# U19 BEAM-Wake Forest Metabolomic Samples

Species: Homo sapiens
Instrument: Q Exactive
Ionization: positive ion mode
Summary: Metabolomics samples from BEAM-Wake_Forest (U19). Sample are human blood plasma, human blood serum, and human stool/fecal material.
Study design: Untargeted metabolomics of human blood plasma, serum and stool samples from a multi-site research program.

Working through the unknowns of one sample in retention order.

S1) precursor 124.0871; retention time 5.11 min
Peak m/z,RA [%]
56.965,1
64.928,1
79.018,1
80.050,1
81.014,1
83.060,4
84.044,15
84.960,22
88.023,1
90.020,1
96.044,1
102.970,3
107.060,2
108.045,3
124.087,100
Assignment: Best ion formula, uncertain: C6H10N3+. The call may need more than this one scan.

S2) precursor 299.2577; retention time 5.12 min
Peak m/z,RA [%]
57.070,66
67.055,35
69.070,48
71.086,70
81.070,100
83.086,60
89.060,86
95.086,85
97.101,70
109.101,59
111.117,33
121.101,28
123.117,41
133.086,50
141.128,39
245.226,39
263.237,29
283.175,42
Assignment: Ion C18H35O3+, likely [M+H]+ of C18H34O3; structure open.
Assigned peaks: 263.237 = C18H31O+; 245.226 = C18H29+; 141.128 = C9H17O+; 123.117 = C9H15+; 121.101 = C9H13+; 111.117 = C8H15+; 109.101 = C8H13+; 97.101 = C7H13+; 95.086 = C7H11+; 83.086 = C6H11+; 81.070 = C6H9+; 71.086 = C5H11+; 69.070 = C5H9+; 67.055 = C5H7+; 57.070 = C4H9+
Ranked candidates for C18H34O3 [M+H]+: 9-Oxooctadecanoic acid, CCCCCCCCCC(=O)CCCCCCCC(=O)O 0.30; 10-Oxooctadecanoic acid, CCCCCCCCC(=O)CCCCCCCCC(=O)O 0.05; FA 18:1+1O, CCCCCCCCC1OC1CCCCCCCC(=O)O 0.04; other 0.61

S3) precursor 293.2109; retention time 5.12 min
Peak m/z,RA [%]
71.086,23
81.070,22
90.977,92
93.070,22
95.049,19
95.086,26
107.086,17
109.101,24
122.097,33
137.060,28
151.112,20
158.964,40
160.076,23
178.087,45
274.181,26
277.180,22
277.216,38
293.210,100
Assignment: Ion formula C18H29O3+; adduct and structure open.
Assigned peaks: 293.210 = precursor; 277.180 = C17H25O3+; 151.112 = C10H15O+; 137.060 = C8H9O2+; 109.101 = C8H13+; 107.086 = C8H11+; 95.086 = C7H11+; 95.049 = C6H7O+; 93.070 = C7H9+; 81.070 = C6H9+; 71.086 = C5H11+

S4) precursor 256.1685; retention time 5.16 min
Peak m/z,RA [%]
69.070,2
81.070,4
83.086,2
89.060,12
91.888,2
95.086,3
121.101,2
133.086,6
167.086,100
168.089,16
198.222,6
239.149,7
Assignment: No confident match or formula.

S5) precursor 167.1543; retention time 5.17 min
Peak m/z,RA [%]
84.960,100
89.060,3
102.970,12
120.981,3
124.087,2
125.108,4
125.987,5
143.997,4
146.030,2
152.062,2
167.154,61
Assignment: Best ion formula, uncertain: C10H19N2+. The call may need more than this one scan. Much of the strong signal is not assigned to this ion.

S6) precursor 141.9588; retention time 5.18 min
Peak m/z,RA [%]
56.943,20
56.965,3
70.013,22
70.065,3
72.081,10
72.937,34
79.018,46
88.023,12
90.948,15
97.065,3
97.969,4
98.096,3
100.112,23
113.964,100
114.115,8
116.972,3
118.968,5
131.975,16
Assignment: Probably not a sample metabolite as such: iron adduct ion, FeC3H4NO2+. This scan alone may not settle the call.

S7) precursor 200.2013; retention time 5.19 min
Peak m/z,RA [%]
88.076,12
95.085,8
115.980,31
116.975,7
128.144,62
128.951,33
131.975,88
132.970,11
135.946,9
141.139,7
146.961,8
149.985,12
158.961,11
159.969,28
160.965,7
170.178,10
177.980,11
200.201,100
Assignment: Ion formula C12H26NO+; adduct and structure open. This scan alone may not settle the call. Much of the strong signal is not assigned to this ion.

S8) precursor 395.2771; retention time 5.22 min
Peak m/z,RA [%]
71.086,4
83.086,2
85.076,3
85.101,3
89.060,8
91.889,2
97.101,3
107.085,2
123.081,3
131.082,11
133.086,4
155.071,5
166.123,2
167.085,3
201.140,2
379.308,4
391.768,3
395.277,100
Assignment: By mass alone: 166.123 C10H16NO+, 155.071 C8H11O3+, 133.086 C6H13O3+, 131.082 C5H11N2O2+, 123.081 C8H11O+, 107.085 C8H11+, 97.101 C7H13+, 89.060 C4H9O2+, 85.101 C6H13+, 85.076 C4H9N2+, 83.086 C6H11+, 71.086 C5H11+.

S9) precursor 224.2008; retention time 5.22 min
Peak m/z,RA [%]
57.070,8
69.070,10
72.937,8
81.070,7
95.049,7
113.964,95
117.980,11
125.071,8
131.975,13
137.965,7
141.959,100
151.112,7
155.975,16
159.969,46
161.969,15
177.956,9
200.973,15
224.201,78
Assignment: Ion formula C14H26NO+; adduct and structure open. Much of the strong signal is not assigned to this ion.

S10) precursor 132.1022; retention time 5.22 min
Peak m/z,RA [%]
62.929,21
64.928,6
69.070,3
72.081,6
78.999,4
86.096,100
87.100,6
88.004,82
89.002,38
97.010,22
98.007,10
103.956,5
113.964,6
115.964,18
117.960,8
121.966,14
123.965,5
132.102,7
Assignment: Ion C6H14NO2+, likely [M+H]+ of C6H13NO2; structure open. Much of the strong signal is not assigned to this ion.

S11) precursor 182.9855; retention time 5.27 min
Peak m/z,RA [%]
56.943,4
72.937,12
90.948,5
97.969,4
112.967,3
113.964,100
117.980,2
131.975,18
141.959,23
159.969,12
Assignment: Likely inorganic or metal-containing ion.

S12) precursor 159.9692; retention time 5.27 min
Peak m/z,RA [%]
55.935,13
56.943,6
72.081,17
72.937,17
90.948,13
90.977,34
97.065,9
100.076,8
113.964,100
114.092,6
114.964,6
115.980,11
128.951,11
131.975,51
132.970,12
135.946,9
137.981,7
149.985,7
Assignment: Likely inorganic or metal-containing ion.

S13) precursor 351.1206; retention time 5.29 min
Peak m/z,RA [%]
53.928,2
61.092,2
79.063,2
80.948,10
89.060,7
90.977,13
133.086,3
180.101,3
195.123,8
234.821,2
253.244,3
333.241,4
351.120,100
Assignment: Ion formula C19H20NaO5+; adduct and structure open. This ion alone may not settle the call.

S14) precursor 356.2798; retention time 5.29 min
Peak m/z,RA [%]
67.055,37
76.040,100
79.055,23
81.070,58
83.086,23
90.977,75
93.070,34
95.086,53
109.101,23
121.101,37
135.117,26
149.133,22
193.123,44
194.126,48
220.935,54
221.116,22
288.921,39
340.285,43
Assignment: Tentatively the lipid FA 18:1;O amide of glycine (C20H37NO4, [M+H]+).
Assigned peaks: 193.123 = C12H17O2+; 149.133 = C11H17+; 135.117 = C10H15+; 121.101 = C9H13+; 109.101 = C8H13+; 95.086 = C7H11+; 93.070 = C7H9+; 83.086 = C6H11+; 81.070 = C6H9+; 79.055 = C6H7+; 76.040 = C2H6NO2+; 67.055 = C5H7+

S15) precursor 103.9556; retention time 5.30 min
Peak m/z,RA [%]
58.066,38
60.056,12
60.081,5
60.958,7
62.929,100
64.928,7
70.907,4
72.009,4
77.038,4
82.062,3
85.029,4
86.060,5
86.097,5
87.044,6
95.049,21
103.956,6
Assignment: No confident match or formula.

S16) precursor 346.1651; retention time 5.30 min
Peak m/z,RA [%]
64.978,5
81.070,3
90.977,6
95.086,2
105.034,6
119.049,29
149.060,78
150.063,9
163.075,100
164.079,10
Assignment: Tentatively 2-(2-benzoyloxyethoxy)ethyl 4-methylbenzoate, Cc1ccc(C(=O)OCCOCCOC(=O)c2ccccc2)cc1 or a related isomer (C19H20O5, [M+NH4]+).
Assigned peaks: 163.075 = C10H11O2+; 149.060 = C9H9O2+; 119.049 = C8H7O+; 105.034 = C7H5O+
Ranked candidates for C19H20O5 [M+NH4]+: 2-(2-benzoyloxyethoxy)ethyl 4-methylbenzoate, Cc1ccc(C(=O)OCCOCCOC(=O)c2ccccc2)cc1 0.39; Cc1cccc(C(=O)OCCOCCOC(=O)c2ccccc2)c1 (in silico) 0.04; other 0.57

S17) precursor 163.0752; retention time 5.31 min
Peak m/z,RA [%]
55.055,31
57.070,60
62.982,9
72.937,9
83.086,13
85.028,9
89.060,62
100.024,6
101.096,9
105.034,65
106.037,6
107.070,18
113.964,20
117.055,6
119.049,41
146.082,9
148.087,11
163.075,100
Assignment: Ion formula C10H11O2+; adduct and structure open.

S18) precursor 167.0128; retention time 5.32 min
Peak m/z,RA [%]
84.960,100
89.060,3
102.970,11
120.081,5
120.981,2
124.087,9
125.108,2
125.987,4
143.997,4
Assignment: Likely inorganic or metal-containing ion.

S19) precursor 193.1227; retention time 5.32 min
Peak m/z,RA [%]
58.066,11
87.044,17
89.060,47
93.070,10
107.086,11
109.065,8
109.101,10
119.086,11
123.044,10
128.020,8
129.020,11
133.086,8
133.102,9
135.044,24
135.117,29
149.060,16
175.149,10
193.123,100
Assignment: Ion C12H17O2+, likely [M+H]+ of C12H16O2; structure open.
Assigned peaks: 193.123 = precursor; 149.060 = C9H9O2+; 135.117 = C10H15+; 135.044 = C8H7O2+; 133.102 = C10H13+; 123.044 = C7H7O2+; 119.086 = C9H11+; 109.101 = C8H13+; 109.065 = C7H9O+; 107.086 = C8H11+; 93.070 = C7H9+; 87.044 = C4H7O2+

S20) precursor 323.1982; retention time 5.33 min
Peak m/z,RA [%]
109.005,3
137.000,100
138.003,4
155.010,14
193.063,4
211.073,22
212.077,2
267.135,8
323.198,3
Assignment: Likely butyl 3-dibutoxyphosphorylpropanoate, CCCCOC(=O)CCP(=O)(OCCCC)OCCCC (C15H31O5P, [M+H]+). Likely class: Organic phosphonic acids and derivatives.
Assigned peaks: 323.198 = precursor; 267.135 = C11H24O5P+; 211.073 = C7H16O5P+; 193.063 = C7H14O4P+; 155.010 = C3H8O5P+; 137.000 = C3H6O4P+
Ranked candidates for C15H31O5P [M+H]+: butyl 3-dibutoxyphosphorylpropanoate, CCCCOC(=O)CCP(=O)(OCCCC)OCCCC 0.73; other 0.27

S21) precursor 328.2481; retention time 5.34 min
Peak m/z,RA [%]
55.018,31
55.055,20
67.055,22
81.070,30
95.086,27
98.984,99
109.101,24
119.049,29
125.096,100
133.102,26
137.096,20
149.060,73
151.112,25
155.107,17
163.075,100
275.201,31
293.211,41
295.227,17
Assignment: Ion C18H34NO4+, likely [M+NH4]+ of C18H30O4; structure open.
Assigned peaks: 293.211 = C18H29O3+; 275.201 = C18H27O2+; 163.075 = C10H11O2+; 155.107 = C9H15O2+; 151.112 = C10H15O+; 149.060 = C9H9O2+; 137.096 = C9H13O+; 133.102 = C10H13+; 125.096 = C8H13O+; 119.049 = C8H7O+; 109.101 = C8H13+; 95.086 = C7H11+; 81.070 = C6H9+; 67.055 = C5H7+; 55.055 = C4H7+; 55.018 = C3H3O+

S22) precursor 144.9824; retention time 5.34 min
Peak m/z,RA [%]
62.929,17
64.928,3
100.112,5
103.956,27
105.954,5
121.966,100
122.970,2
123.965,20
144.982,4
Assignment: Likely inorganic or metal-containing ion.

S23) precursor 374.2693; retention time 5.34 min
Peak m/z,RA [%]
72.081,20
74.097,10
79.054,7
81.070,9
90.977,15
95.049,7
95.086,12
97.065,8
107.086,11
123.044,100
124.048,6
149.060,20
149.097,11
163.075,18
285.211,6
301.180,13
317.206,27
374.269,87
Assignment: Ion C23H36NO3+, likely [M+H]+ of C23H35NO3; structure open.
Assigned peaks: 374.269 = precursor; 301.180 = C19H25O3+; 163.075 = C10H11O2+; 149.097 = C10H13O+; 149.060 = C9H9O2+; 123.044 = C7H7O2+; 107.086 = C8H11+; 97.065 = C6H9O+; 95.086 = C7H11+; 95.049 = C6H7O+; 81.070 = C6H9+; 79.054 = C6H7+; 74.097 = C4H12N+; 72.081 = C4H10N+

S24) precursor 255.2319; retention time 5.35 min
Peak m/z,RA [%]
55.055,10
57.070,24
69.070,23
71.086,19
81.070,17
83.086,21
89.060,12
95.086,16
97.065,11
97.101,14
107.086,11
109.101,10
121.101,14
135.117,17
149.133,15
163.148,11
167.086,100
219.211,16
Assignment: Ion formula C16H31O2+; adduct and structure open.
Assigned peaks: 219.211 = C16H27+; 135.117 = C10H15+; 121.101 = C9H13+; 109.101 = C8H13+; 107.086 = C8H11+; 97.101 = C7H13+; 97.065 = C6H9O+; 95.086 = C7H11+; 83.086 = C6H11+; 81.070 = C6H9+; 71.086 = C5H11+; 69.070 = C5H9+; 57.070 = C4H9+; 55.055 = C4H7+

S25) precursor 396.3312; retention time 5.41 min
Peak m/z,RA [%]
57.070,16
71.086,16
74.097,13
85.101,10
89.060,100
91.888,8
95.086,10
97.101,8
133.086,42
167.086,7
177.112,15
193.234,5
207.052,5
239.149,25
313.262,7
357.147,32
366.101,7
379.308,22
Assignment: Tentatively 2-[2-[2-[2-(2-decoxyethoxy)ethoxy]ethoxy]ethoxy]ethanol, CCCCCCCCCCOCCOCCOCCOCCOCCO or a related isomer (C20H42O6, [M+NH4]+). Likely class: Organooxygen compounds.
Assigned peaks: 239.149 = C10H23O6+; 177.112 = C8H17O4+; 133.086 = C6H13O3+; 97.101 = C7H13+; 95.086 = C7H11+; 89.060 = C4H9O2+; 85.101 = C6H13+; 71.086 = C5H11+; 57.070 = C4H9+
Ranked candidates for C20H42O6 [M+NH4]+: 2-[2-[2-[2-(2-decoxyethoxy)ethoxy]ethoxy]ethoxy]ethanol, CCCCCCCCCCOCCOCCOCCOCCOCCO 0.65; other 0.35
